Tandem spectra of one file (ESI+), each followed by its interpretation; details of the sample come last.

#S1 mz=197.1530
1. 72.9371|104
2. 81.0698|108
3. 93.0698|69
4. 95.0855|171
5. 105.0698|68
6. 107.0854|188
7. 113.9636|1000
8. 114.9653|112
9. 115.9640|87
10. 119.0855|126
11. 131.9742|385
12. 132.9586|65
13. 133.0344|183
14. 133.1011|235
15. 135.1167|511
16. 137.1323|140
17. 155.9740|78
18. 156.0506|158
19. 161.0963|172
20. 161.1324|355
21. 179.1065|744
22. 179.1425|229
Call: Composition C12H21O2+; not identified further. Eluted at 4.0 min.

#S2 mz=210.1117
1. 84.9597|25
2. 95.0854|30
3. 118.0501|26
4. 123.0231|104
5. 123.0803|48 C8H11O+ (loss of C3H5NO2)
6. 124.0756|1000 C7H10NO+ (loss of C4H6O2)
7. 133.0075|35
8. 135.0231|354
9. 136.0265|30
10. 137.0964|27
11. 146.9737|46
12. 153.0338|125
13. 161.0389|54
14. 164.1070|171 C10H14NO+ (loss of CH2O2)
15. 165.0911|68 C10H13O2+ (loss of CH3NO)
16. 168.1017|40 C9H14NO2+ (loss of C2H2O)
17. 169.9897|54
18. 173.0387|186
19. 174.0423|35
20. 191.0493|34
21. 192.1016|145 C11H14NO2+ (loss of H2O)
22. 210.1120|333 C11H16NO3+ precursor
Call: Composition C11H16NO3+; not identified further. This scan alone may not settle the call. Confidence 0.96. Eluted at 4.0 min.

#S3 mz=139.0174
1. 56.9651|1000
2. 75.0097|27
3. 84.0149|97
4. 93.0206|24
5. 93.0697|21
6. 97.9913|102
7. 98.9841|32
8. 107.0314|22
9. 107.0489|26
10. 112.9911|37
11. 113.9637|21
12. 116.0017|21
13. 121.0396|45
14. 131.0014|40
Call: Reads as calcium adduct ion (CaC4H7N2O+). Confidence 0.92. Eluted at 4.0 min.

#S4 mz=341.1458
1. 86.0963|20
2. 144.0419|109 C7H7NNaO+
3. 147.0650|63 C6H11O4+
4. 154.1224|73 C9H16NO+
5. 171.1491|39
6. 184.0734|31
7. 202.0836|1000 C10H13NNaO2+
8. 217.0708|890 C10H12NNaO3+•
9. 279.1467|44 C16H20N2NaO+ (loss of CH2O3)
10. 295.1414|48 C16H20N2NaO2+ (loss of CH2O2)
11. 313.1522|90 C16H22N2NaO3+ (loss of CO)
12. 323.1367|165 C17H20N2NaO3+ (loss of H2O)
13. 341.1472|926 C17H22N2NaO4+ precursor
Call: Likely formula C17H22N2O4 ([M+Na]+, ion C17H22N2NaO4+). This ion alone may not settle the call. Confidence 0.86. Eluted at 4.0 min.

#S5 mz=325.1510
1. 86.0964|36
2. 95.0854|25
3. 126.0223|52
4. 130.0651|22
5. 146.0574|162 C7H9NNaO+
6. 154.1225|79 C9H16NO+
7. 171.1488|65 C9H19N2O+
8. 202.0836|1000 C10H13NNaO2+
9. 281.1625|46 C16H22N2NaO+ (loss of CO2)
Call: Likely formula C17H22N2O3 ([M+Na]+, ion C17H22N2NaO3+). Confidence 0.71. Eluted at 4.1 min.

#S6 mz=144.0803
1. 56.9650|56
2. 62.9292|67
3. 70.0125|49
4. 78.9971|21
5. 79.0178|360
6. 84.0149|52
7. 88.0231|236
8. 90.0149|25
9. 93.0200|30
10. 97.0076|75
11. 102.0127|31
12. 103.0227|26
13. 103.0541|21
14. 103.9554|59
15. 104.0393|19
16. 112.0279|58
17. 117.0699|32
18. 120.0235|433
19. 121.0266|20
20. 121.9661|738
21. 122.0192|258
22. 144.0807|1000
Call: Tentative composition C10H10N+. May be an in-source fragment. Much of the strong signal is not assigned to this ion. Eluted at 4.1 min.

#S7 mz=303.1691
1. 81.0699|22
2. 124.0757|230 C7H10NO+
3. 126.0218|38
4. 135.1163|26
5. 148.0758|34
6. 149.0790|37
7. 177.1273|22
8. 180.1017|1000 C10H14NO2+
9. 243.1120|32
10. 257.1281|258 C15H17N2O2+ (loss of C2H6O)
11. 285.1226|112
Call: Composition C17H23N2O3+; not identified further. This scan alone may not settle the call. Confidence 0.97. Eluted at 4.1 min.

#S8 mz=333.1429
1. 85.0649|47 C5H9O+
2. 95.0856|40 C7H11+
3. 109.1011|41 C8H13+
4. 126.0220|131
5. 164.0706|70 C9H10NO2+
6. 179.0889|47
7. 189.1642|42 C14H21+
8. 209.1043|159 C11H15NO3+•
9. 210.1119|55 C11H16NO3+
10. 215.1433|61 C15H19O+
11. 223.1478|45
12. 226.0737|86
13. 229.0968|152 C13H13N2O2+
14. 241.0968|689 C14H13N2O2+ (loss of C3H8O3)
15. 255.1127|348 C15H15N2O2+ (loss of C2H6O3)
16. 256.0963|454 C15H14NO3+ (loss of C2H7NO2)
17. 279.2099|47
18. 283.1072|1000 C16H15N2O3+ (loss of CH6O2)
19. 284.0916|68 C16H14NO4+ (loss of CH7NO)
20. 297.2215|67
21. 301.1177|46 C16H17N2O4+ (loss of CH4O)
22. 315.1331|41 C17H19N2O4+ (loss of H2O)
Call: Likely formula C17H20N2O5 ([M+H]+, ion C17H21N2O5+). This scan alone may not settle the call. Confidence 0.90. Eluted at 4.2 min.

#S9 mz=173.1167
1. 57.0338|382 C3H5O+
2. 71.0855|977 C5H11+
3. 75.0440|47 C3H7O2+ (loss of C6H10O)
4. 84.0150|73
5. 86.0964|86
6. 89.0595|68 C4H9O2+ (loss of C5H8O)
7. 90.0150|47
8. 93.0203|42
9. 99.0803|763 C6H11O+ (loss of C3H6O2)
10. 112.0280|1000
11. 117.0910|362 C6H13O2+ (loss of C3H4O)
12. 121.0332|71
13. 122.0191|211
14. 131.0854|61
15. 131.9300|77
16. 132.0034|157
17. 132.1016|42
18. 145.1013|41
19. 149.0119|57
20. 149.9406|112
21. 150.0141|639
22. 173.1172|743 C9H17O3+ precursor
Call: Composition C9H17O3+; not identified further. This scan alone may not settle the call. Confidence 0.98. Eluted at 4.2 min.
Candidates, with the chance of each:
25% [(2R)-2,3-dihydroxypropyl] hexanoate, CCCCCC(=O)OCC(O)CO as [M+H-H2O]+
7% oxiran-2-ylmethyl hexanoate, CCCCCC(=O)OCC1CO1 as [M+H]+
68% not listed

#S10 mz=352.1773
1. 69.0700|52 C5H9+
2. 81.0699|112 C6H9+
3. 93.0698|59 C7H9+
4. 95.0854|131 C7H11+
5. 107.0853|78 C8H11+
6. 109.1012|53 C8H13+
7. 121.1013|43 C9H13+
8. 126.0219|1000 C2H8NO3S+
9. 149.1325|91 C11H17+
10. 163.1481|175 C12H19+
11. 173.1323|78 C13H17+
12. 181.1586|104 C12H21O+
13. 191.1429|124 C13H19O+
14. 209.1535|60 C13H21O2+
15. 223.1483|34
16. 226.1799|50 C13H24NO2+
17. 227.1058|62
18. 252.1947|32
19. 288.1621|108 C14H26NO3S+ (loss of CH2O2 + H2O)
20. 306.1726|125 C14H28NO4S+ (loss of CH2O2)
21. 316.1573|597 C15H26NO4S+ (loss of 2 H2O)
22. 334.1679|40 C15H28NO5S+ (loss of H2O)
Call: Likely formula C15H29NO6S ([M+H]+, ion C15H30NO6S+). Confidence 0.77. Eluted at 4.2 min.
Candidates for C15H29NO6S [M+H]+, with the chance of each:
13% O=C(O)CCCCCCCCCCCC(=O)NCCS(=O)(=O)O (in silico)
87% not listed

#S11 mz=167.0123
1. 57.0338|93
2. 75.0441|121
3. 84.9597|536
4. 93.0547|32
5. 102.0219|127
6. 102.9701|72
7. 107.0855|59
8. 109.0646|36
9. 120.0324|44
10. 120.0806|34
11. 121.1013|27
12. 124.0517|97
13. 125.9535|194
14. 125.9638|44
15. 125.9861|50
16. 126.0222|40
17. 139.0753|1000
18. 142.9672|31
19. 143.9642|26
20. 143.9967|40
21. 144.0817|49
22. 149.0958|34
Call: Likely inorganic or metal-containing ion. This scan alone may not settle the call. Confidence 0.78. Eluted at 4.2 min.

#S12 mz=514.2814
1. 121.1010|35
2. 126.0219|231 C2H8NO3S+
3. 199.1479|76 C15H19+
4. 208.0636|73 C7H14NO4S+
5. 209.1322|82 C16H17+
6. 211.1481|37
7. 225.1633|46 C17H21+
8. 227.1427|270 C16H19O+
9. 235.1480|126 C18H19+
10. 253.1584|215 C18H21O+
11. 267.1746|36
12. 279.1742|33
13. 293.1891|34
14. 307.2408|58 C23H31+
15. 317.2258|402 C24H29+
16. 335.2362|1000 C24H31O+
17. 352.1567|40 C18H26NO4S+
18. 353.2468|296 C24H33O2+
19. 371.2580|44 C24H35O3+
20. 378.1720|41
21. 460.2509|151 C26H38NO4S+ (loss of 3 H2O)
22. 478.2614|103 C26H40NO5S+ (loss of 2 H2O)
Call: [M+H]+ of C26H43NO7S; best candidate, uncertain: 7-oxo-taurodeoxycholate, CC(CCC(=O)NCCS(=O)(=O)O)C1CCC2C3C(=O)CC4CC(O)CCC4(C)C3CC(O)C12C. Likely class: Steroids and steroid derivatives. Confidence 0.53. Eluted at 4.2 min.
Candidates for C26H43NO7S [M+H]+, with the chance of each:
53% 7-oxo-taurodeoxycholate, CC(CCC(=O)NCCS(=O)(=O)O)C1CCC2C3C(=O)CC4CC(O)CCC4(C)C3CC(O)C12C
47% not listed

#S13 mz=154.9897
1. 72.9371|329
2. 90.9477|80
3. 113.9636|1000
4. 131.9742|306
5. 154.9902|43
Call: Likely inorganic or metal-containing ion. Confidence 0.80. Eluted at 4.2 min.

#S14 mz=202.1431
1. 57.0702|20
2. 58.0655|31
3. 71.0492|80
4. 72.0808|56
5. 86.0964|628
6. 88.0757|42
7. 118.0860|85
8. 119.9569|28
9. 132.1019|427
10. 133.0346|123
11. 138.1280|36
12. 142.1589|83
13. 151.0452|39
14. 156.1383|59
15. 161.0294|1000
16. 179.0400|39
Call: Likely formula C10H19NO3 ([M+H]+, ion C10H20NO3+). Eluted at 4.3 min.

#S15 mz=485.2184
1. 81.0701|49 C6H9+
2. 95.0857|31
3. 105.0701|25
4. 107.0856|26
5. 126.0221|336
6. 130.0500|28
7. 145.1016|51 C11H13+
8. 148.0608|120
9. 194.0809|59
10. 199.1481|25
11. 215.1432|29
12. 227.1426|24
13. 263.1790|54 C20H23+
14. 277.1792|83 C17H25O3+
15. 299.2361|56 C21H31O+
16. 305.2245|55
17. 319.2424|31
18. 323.2361|77 C23H31O+
19. 337.2537|58
20. 341.2464|58 C23H33O2+
21. 369.2415|67
22. 387.2525|1000 C24H35O4+ (loss of H2O4S)
Call: Tentative composition C24H37O8S+. Confidence 0.54. Eluted at 4.3 min.

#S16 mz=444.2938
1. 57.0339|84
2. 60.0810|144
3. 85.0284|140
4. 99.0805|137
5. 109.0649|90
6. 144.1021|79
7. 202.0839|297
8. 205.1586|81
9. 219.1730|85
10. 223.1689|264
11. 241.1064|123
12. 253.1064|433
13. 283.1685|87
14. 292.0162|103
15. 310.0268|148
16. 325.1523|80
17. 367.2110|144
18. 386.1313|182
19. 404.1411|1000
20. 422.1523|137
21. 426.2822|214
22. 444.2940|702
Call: Composition C23H42NO7+; not identified further. This scan alone may not settle the call. Eluted at 4.3 min.

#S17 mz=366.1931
1. 67.0543|77 C5H7+
2. 69.0699|113 C5H9+
3. 81.0698|137 C6H9+
4. 93.0698|136 C7H9+
5. 95.0854|182 C7H11+
6. 107.0854|140 C8H11+
7. 109.1010|108 C8H13+
8. 113.0596|214 C6H9O2+
9. 121.1010|337 C9H13+
10. 126.0218|1000 C2H8NO3S+
11. 131.0854|71 C10H11+
12. 135.0803|69 C9H11O+
13. 135.1167|114 C10H15+
14. 140.0704|52 C7H10NO2+
15. 145.1011|59 C11H13+
16. 149.0960|72 C10H13O+
17. 163.1480|195 C12H19+
18. 177.1636|290 C13H21+
19. 181.1584|112 C12H21O+
20. 187.1479|184 C14H19+
21. 205.1584|240 C14H21O+
22. 223.1691|56 C14H23O2+
Call: Tentative composition C16H32NO6S+. Confidence 0.72. Eluted at 4.3 min.

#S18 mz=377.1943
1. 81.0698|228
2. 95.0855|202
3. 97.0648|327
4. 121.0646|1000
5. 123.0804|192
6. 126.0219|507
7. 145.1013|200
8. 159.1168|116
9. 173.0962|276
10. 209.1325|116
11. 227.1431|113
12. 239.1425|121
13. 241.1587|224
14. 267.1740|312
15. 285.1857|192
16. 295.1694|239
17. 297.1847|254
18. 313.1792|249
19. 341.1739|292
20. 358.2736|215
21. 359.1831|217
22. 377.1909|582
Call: Precursor loses 2 H2O to 341.1739, CH2O2 + H2O to 313.1792. Low-mass fragments fit 159.1168 C12H15+, 145.1013 C11H13+, 123.0804 C8H11O+, 121.0646 C8H9O+, 97.0648 C6H9O+, 95.0855 C7H11+, 81.0698 C6H9+. Formula: undetermined. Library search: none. Eluted at 4.3 min.

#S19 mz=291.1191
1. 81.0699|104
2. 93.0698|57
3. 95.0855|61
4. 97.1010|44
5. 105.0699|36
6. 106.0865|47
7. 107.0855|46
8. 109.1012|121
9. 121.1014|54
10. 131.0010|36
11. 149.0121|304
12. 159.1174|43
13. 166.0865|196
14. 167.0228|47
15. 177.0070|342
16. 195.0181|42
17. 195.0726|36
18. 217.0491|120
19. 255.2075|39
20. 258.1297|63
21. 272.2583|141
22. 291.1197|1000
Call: Composition C14H20NaO5+; not identified further. This ion alone may not settle the call. Eluted at 4.3 min.

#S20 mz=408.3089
1. 100.0757|257 C5H10NO+
2. 107.0856|113 C8H11+
3. 121.1010|126 C9H13+
4. 145.1016|122 C11H13+
5. 147.1170|130 C11H15+
6. 157.1011|180 C12H13+
7. 159.1170|199 C12H15+
8. 161.1324|167 C12H17+
9. 199.1479|162 C15H19+
10. 209.1318|228 C16H17+
11. 211.1480|115 C16H19+
12. 213.1634|258 C16H21+
13. 225.1639|151
14. 227.1432|221
15. 227.1788|114
16. 239.1792|126
17. 307.2417|204 C23H31+
18. 319.2418|689 C24H31+ (loss of H11NO4)
19. 325.2524|119 C23H33O+ (loss of CH9NO3)
20. 337.2519|1000 C24H33O+ (loss of H9NO3)
21. 353.2469|456
22. 354.2831|707
Call: Tentatively CC(CCC(N)=O)C1CCC2C3C(O)CC4CC(O)CCC4(C)C3CC(O)C12C or a related isomer (C24H41NO4, [M+H]+). Confidence 0.52. Eluted at 4.4 min.
Candidates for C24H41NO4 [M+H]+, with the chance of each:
27% CC(CCC(N)=O)C1CCC2C3C(O)CC4CC(O)CCC4(C)C3CC(O)C12C
5% CC(CCC(=O)O)C1CCC2C3C(O)CC4CC(N)CCC4(C)C3CC(O)C12C
68% not listed

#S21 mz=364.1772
1. 69.0699|103 C5H9+
2. 81.0698|69 C6H9+
3. 93.0698|68 C7H9+
4. 95.0855|81 C7H11+
5. 105.0699|64 C8H9+
6. 107.0855|45 C8H11+
7. 119.0856|155 C9H11+
8. 121.1011|55 C9H13+
9. 126.0219|1000 C2H8NO3S+
10. 133.1010|77 C10H13+
11. 135.1167|70 C10H15+
12. 138.0548|66 C7H8NO2+
13. 147.0802|41 C10H11O+
14. 153.1274|44 C10H17O+
15. 161.1324|259 C12H17+
16. 175.1481|180 C13H19+
17. 179.1430|88 C12H19O+
18. 185.1328|51 C14H17+
19. 197.1533|97 C12H21O2+
20. 203.1429|108 C14H19O+
21. 221.1534|129 C14H21O2+
22. 328.1576|45 C16H26NO4S+ (loss of 2 H2O)
Call: Tentative composition C16H30NO6S+. Confidence 0.54. Eluted at 4.4 min.

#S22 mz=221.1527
1. 81.0699|204 C6H9+
2. 91.0543|120 C7H7+
3. 93.0698|243 C7H9+
4. 95.0853|171 C7H11+
5. 105.0697|177 C8H9+
6. 107.0856|310 C8H11+
7. 107.9597|172
8. 119.0854|456 C9H11+
9. 121.1011|188 C9H13+
10. 133.1013|168 C10H13+ (loss of C4H8O2)
11. 137.0961|143 C9H13O+ (loss of C5H8O)
12. 139.9239|514
13. 147.1169|144 C11H15+ (loss of C3H6O2)
14. 157.9346|219
15. 159.1167|196 C12H15+ (loss of C2H6O2)
16. 161.0964|124 C11H13O+ (loss of C3H8O)
17. 161.1324|1000 C12H17+ (loss of C2H4O2)
18. 175.1115|140 C12H15O+ (loss of C2H6O)
19. 175.1482|221 C13H19+ (loss of CH2O2)
20. 185.1325|462 C14H17+ (loss of 2 H2O)
21. 203.1429|469 C14H19O+ (loss of H2O)
22. 221.1532|890 C14H21O2+ precursor
Call: Likely formula C14H20O2 ([M+H]+, ion C14H21O2+). Confidence 0.83. Eluted at 4.5 min.

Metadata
Source: Panthera leo
Mass spectrometer: Q Exactive
Sample: material: feces; extract: 50% methanol; method: LC-MS/MS, Q Exactive, DDA
Study: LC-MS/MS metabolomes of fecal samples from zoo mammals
